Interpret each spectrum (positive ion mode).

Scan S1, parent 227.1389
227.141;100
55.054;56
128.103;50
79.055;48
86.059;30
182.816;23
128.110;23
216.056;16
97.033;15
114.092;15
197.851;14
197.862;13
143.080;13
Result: Formula: undetermined. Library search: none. Elutes at 222 s.

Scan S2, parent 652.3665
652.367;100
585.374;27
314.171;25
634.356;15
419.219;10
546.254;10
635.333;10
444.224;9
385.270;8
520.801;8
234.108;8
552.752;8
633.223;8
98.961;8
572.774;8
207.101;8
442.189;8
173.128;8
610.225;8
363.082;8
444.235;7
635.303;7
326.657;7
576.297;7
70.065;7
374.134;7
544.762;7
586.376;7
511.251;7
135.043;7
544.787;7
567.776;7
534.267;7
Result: Neutral losses: H2O to 634.356. Formula: undetermined. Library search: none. Elutes at 230 s.

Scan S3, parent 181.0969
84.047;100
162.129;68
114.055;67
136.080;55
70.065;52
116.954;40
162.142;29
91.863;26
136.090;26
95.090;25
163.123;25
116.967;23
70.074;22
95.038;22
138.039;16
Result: Best ion formula, uncertain: C9H13N2O2+. Some main peaks are unassigned, so the spectrum may be mixed. Elutes at 233 s.

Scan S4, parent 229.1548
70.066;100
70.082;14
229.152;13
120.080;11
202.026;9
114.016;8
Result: Likely formula C11H20N2O3 ([M+H]+, ion C11H21N2O3+). Likely class: Carboxylic acids and derivatives. Estimated probability 0.84. Elutes at 244 s.
Ranked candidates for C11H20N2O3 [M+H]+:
Pro-ile, CCC(C)C(NC(=O)C1CCCN1)C(=O)O, p=0.17
CCCC(NC(=O)C1CCCN1)C(=O)OC (in silico), p=0.03
something else, p=0.80
Annotated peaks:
70.066 C4H8N+
120.080 C8H10N+
229.152 C11H21N2O3+ (precursor)

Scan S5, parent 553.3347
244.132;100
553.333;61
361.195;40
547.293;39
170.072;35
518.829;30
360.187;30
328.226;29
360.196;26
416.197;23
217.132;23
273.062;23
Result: Best ion formula, uncertain: C26H45N6O7+. This scan alone may not settle the call. Estimated probability 0.72. Elutes at 252 s.
Ranked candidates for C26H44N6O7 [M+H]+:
CC(C)CC(N)C(=O)N1CCCC1C(=O)NC(C(=O)N1CCCC1C(=O)NC(CCC(N)=O)C(=O)O)C(C)C, p=0.24
something else, p=0.76
Annotated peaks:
170.072 C10H8N3+
273.062 C12H9N4O4+
328.226 C21H30NO2+
360.187 C14H26N5O6+
553.333 C26H45N6O7+ (precursor)

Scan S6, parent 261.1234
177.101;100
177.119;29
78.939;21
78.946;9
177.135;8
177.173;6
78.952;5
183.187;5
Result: Ion formula C14H17N2O3+; adduct and structure open. This scan alone may not settle the call. Elutes at 255 s.

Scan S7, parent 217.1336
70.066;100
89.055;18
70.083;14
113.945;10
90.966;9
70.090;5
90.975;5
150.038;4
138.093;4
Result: Best ion formula, uncertain: C13H17N2O+. Estimated probability 0.55. Elutes at 261 s.
Annotated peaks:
70.066 C4H8N+

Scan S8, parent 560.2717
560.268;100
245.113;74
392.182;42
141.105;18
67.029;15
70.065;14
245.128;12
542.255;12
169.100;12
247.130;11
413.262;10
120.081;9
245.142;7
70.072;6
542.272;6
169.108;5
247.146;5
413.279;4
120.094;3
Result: Best ion formula, uncertain: C27H38N5O8+. Estimated probability 0.81. Elutes at 264 s.
Ranked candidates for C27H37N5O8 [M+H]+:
CC(N)C(=O)N1CCCC1C(=O)NC(Cc1ccccc1)C(=O)N1CCCC1C(=O)NC(CCC(=O)O)C(=O)O, p=0.38
CC1NC(=O)C(C)OC(=O)C(C(C)O)NC(=O)C2CCCN2C(=O)C(C)NC(=O)C(Cc2ccccc2)NC1=O (in silico), p=0.06
something else, p=0.56
Annotated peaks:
67.029 C3H3N2+
70.065 C4H8N+
120.081 C8H10N+
169.108 C7H13N4O+
245.113 C10H17N2O5+
245.128 C14H17N2O2+
247.130 C10H19N2O5+
247.146 C19H19+
392.182 C19H26N3O6+
413.279 C25H37N2O3+
560.268 C27H38N5O8+ (precursor)

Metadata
Organism: Bacillus subtilis
MS platform: 6545 Q-TOF LC/MS
Preparation in this study: Culture extracts analysed by LC-MS/MS on an Agilent 6545 Q-TOF.
Run details: strain: NCIB 3610
Title: Bacillus subtilis 3610 TTC induction preliminary results v1
Tags: Bacillus, Tetrazolium salt, Antagonism, Antimicrobial induction
